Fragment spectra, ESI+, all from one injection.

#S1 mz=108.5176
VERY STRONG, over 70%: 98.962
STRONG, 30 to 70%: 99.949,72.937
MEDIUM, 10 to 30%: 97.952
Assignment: Reads as inorganic or metal-containing ion. RT = 12.2 min

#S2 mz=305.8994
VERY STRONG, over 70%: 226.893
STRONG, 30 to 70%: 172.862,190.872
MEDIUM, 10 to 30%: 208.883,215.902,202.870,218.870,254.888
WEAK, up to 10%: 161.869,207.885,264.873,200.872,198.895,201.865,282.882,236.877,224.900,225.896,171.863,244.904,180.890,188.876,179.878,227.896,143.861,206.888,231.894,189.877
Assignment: Reads as inorganic or metal-containing ion. RT = 12.3 min

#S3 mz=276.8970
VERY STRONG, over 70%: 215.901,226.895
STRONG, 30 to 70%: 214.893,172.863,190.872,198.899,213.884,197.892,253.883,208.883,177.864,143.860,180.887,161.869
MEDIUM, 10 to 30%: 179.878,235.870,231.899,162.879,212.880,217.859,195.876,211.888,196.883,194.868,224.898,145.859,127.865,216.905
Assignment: Reads as inorganic or metal-containing ion. RT = 12.4 min

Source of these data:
Species: Homo sapiens
Acquired on: maXis
Extract: methanol-water (4:1)
Material: breast milk
Method: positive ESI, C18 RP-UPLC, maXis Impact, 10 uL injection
Clinical group: healthy
Tags: breast milk, GNPS, SEED CMI
